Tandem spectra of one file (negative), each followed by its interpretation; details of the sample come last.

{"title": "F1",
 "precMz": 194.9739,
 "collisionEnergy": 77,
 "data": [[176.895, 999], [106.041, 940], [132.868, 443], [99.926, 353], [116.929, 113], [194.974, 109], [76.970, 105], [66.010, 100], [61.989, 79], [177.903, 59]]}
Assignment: Likely inorganic or metal-containing ion. The spectrum may be mixed. Retention time: 0.2 min.

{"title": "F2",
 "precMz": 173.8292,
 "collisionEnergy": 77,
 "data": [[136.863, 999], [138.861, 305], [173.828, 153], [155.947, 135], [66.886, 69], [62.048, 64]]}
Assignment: Likely inorganic or metal-containing ion. Retention time: 0.2 min.

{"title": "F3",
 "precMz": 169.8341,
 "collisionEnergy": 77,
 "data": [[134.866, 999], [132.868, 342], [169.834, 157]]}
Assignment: Likely inorganic or metal-containing ion. A better scan would help confirm this. Retention time: 0.3 min.

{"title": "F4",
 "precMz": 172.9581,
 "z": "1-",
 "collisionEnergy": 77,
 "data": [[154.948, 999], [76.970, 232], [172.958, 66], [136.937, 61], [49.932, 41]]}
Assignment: Composition C2H5O5S2-; not identified further. A better scan would help confirm this. Retention time: 0.3 min.
Annotated peaks: 76.970 = CHO2S-; 136.937 = C2HO3S2-; 154.948 = C2H3O4S2-; 172.958 = C2H5O5S2- precursor

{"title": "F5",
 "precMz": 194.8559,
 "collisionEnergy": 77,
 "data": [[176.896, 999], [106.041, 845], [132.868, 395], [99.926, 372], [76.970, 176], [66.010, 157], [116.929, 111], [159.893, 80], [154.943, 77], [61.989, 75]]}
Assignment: Likely inorganic or metal-containing ion. The spectrum may be mixed. Retention time: 0.3 min.

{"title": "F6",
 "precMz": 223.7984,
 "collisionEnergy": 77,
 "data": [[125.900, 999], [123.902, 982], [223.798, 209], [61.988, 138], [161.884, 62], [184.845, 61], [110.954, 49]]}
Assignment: Likely inorganic or metal-containing ion. Retention time: 0.3 min.

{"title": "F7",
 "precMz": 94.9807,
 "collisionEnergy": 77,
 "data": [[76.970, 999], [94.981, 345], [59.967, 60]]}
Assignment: CH3O3S-; most likely CH4O3S as [M-H]-. No structure assigned. A better scan would help confirm this. Retention time: 0.3 min.
Annotated peaks: 76.970 = CHO2S-; 94.981 = CH3O3S- precursor
Structure candidates for CH4O3S [M-H]-, most likely first: 0.29 Methanesulfonic acid, CS(=O)(=O)O; 0.04 C=S(=O)(O)O; 0.67 none of these

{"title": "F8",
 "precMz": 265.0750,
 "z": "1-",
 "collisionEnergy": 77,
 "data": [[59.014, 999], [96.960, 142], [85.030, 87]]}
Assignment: Composition C10H17O6S-; not identified further. A better scan would help confirm this. Retention time: 0.3 min.
Annotated peaks: 59.014 = C2H3O2-; 85.030 = C4H5O2-; 96.960 = HO4S-

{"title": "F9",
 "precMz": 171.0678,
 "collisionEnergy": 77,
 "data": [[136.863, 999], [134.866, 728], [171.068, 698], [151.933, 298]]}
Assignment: Composition C9H7N4-; not identified further. A better scan would help confirm this. Retention time: 0.3 min.

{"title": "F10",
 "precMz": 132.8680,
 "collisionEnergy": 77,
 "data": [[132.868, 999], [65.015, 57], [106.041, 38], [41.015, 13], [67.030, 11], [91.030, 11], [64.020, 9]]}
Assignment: Not annotated. Retention time: 0.3 min.

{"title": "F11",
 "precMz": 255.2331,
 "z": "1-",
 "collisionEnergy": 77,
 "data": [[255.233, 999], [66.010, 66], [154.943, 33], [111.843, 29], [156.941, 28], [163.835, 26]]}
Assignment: Tentative composition C16H31O2-. Retention time: 0.3 min.

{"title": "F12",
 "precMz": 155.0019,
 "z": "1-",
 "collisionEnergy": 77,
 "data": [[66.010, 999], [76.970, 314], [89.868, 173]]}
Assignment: Tentative composition C3H7O5S-. A better scan would help confirm this. Retention time: 0.3 min.

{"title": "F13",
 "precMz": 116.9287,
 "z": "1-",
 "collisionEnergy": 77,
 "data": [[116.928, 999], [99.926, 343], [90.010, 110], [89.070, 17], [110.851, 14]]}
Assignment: Likely inorganic or metal-containing ion. Retention time: 0.3 min.

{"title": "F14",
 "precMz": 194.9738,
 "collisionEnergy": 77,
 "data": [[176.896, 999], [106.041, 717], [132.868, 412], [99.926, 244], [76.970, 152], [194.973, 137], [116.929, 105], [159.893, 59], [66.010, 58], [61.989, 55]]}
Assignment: Likely inorganic or metal-containing ion. The spectrum may be mixed. Retention time: 0.3 min.

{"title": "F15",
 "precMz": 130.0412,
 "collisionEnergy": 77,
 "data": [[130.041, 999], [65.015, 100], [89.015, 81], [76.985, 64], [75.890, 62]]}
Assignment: C7H4N3-; most likely C7H5N3 as [M-H]-. No structure assigned. Retention time: 0.3 min.
Annotated peaks: 65.015 = C3HN2-; 130.041 = C7H4N3- precursor
Structure candidates for C7H5N3 [M-H]-, most likely first: 0.07 2-(1,3-dihydropyrrol-2-ylidene)propanedinitrile, N#CC(C#N)=C1CC=CN1; 0.04 2-(4-iminobut-3-en-2-ylidene)propanedinitrile, CC(C=C=N)=C(C#N)C#N; 0.04 3-(2-methylpyrazol-3-yl)prop-2-ynenitrile, Cn1nccc1C#CC#N; 0.03 3-(5-methyl-1H-pyrazol-4-yl)prop-2-ynenitrile, Cc1[nH]ncc1C#CC#N; 0.03 2-methylprop-1-ene-1,1,3-tricarbonitrile, CC(CC#N)=C(C#N)C#N; 0.79 none of these

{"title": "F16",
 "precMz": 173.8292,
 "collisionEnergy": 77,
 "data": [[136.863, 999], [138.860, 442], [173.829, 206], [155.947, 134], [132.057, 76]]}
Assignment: Likely inorganic or metal-containing ion. Retention time: 0.3 min.

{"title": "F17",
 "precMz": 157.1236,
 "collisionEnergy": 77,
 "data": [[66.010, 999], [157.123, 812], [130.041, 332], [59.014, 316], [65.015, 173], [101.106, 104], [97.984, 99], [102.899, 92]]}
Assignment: C9H17O2-; most likely C9H18O2 as [M-H]-. No structure assigned. The spectrum may be mixed. Retention time: 0.3 min.

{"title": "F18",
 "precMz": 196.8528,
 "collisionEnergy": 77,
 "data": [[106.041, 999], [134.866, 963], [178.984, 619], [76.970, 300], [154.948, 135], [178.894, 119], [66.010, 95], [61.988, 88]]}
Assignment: Likely inorganic or metal-containing ion. The spectrum may be mixed. Retention time: 0.3 min.

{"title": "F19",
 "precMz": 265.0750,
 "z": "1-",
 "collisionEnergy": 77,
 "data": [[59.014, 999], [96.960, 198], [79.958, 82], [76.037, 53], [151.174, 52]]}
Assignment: Tentative composition C10H17O6S-. A better scan would help confirm this. Retention time: 0.3 min.
Annotated peaks: 59.014 = C2H3O2-; 96.960 = HO4S-

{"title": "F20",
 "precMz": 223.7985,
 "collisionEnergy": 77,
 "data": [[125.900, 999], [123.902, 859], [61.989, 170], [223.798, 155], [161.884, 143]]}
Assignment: Likely inorganic or metal-containing ion. Retention time: 0.3 min.

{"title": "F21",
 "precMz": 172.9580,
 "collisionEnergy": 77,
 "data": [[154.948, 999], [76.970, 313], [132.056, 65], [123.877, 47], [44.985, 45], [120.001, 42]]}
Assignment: Composition C2H5O5S2-; not identified further. A better scan would help confirm this. Retention time: 0.3 min.
Annotated peaks: 76.970 = CHO2S-; 154.948 = C2H3O4S2-

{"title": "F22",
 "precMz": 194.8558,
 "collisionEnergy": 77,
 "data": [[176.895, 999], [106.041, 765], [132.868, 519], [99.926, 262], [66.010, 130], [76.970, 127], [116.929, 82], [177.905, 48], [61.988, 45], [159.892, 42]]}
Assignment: Likely inorganic or metal-containing ion. The spectrum may be mixed. Retention time: 0.3 min.

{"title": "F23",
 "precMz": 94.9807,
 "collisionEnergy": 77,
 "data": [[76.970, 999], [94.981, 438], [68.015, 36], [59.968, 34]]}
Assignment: CH3O3S-; most likely CH4O3S as [M-H]-. No structure assigned. A better scan would help confirm this. Retention time: 0.3 min.
Annotated peaks: 76.970 = CHO2S-; 94.981 = CH3O3S- precursor
Structure candidates for CH4O3S [M-H]-, most likely first: 0.29 Methanesulfonic acid, CS(=O)(=O)O; 0.05 C=S(=O)(O)O; 0.03 hydroxymethanesulfinic acid, O=S(O)CO; 0.63 none of these

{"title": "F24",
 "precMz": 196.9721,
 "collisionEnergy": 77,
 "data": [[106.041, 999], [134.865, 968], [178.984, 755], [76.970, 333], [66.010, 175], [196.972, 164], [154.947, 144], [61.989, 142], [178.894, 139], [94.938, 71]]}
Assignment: Likely inorganic or metal-containing ion. The spectrum may be mixed. Retention time: 0.3 min.

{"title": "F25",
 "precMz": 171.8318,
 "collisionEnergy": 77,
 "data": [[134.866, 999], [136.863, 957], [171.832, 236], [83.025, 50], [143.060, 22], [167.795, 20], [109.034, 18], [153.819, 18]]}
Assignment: Likely inorganic or metal-containing ion. A better scan would help confirm this. Retention time: 0.3 min.

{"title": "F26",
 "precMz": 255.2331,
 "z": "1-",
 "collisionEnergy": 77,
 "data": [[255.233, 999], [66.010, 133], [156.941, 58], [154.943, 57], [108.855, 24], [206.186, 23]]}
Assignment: Composition C16H31O2-; not identified further. Retention time: 0.3 min.

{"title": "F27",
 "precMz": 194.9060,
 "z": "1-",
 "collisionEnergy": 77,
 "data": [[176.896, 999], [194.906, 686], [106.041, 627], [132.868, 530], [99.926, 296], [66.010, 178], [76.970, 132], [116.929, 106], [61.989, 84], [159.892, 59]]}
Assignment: Likely inorganic or metal-containing ion. The spectrum may be mixed. Retention time: 0.3 min.

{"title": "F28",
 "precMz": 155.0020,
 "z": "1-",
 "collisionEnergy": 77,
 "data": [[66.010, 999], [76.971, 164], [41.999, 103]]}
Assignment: Tentative composition C3H7O5S-. A better scan would help confirm this. Some main peaks are unassigned, so the spectrum may be mixed. Retention time: 0.3 min.

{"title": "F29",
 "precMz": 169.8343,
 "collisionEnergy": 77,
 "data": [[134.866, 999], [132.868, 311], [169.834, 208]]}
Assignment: Likely inorganic or metal-containing ion. A better scan would help confirm this. Retention time: 0.4 min.

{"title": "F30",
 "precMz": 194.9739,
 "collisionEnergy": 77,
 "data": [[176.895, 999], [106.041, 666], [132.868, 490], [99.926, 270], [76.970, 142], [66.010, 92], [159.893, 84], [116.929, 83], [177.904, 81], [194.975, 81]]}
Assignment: Likely inorganic or metal-containing ion. The spectrum may be mixed. Retention time: 0.4 min.

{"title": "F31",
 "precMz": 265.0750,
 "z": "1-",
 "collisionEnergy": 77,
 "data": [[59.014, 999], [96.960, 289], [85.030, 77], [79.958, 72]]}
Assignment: C10H17O6S-; most likely C10H18O6S as [M-H]-. No structure assigned. A better scan would help confirm this. Retention time: 0.4 min.
Annotated peaks: 59.014 = C2H3O2-; 85.030 = C4H5O2-; 96.960 = HO4S-

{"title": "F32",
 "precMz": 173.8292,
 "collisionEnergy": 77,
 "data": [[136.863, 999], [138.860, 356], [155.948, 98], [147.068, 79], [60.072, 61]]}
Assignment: Likely inorganic or metal-containing ion. Retention time: 0.4 min.

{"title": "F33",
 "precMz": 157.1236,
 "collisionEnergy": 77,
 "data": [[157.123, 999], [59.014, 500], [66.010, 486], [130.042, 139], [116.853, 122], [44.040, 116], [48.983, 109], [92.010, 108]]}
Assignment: C9H17O2-; most likely C9H18O2 as [M-H]-. No structure assigned. The spectrum may be mixed. Retention time: 0.4 min.

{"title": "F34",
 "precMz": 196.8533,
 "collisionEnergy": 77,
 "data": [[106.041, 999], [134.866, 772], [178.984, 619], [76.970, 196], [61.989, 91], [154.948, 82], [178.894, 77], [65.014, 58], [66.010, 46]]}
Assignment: Likely inorganic or metal-containing ion. The spectrum may be mixed. Retention time: 0.4 min.

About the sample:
MS platform: Thermo Orbitrap Exploris 240
This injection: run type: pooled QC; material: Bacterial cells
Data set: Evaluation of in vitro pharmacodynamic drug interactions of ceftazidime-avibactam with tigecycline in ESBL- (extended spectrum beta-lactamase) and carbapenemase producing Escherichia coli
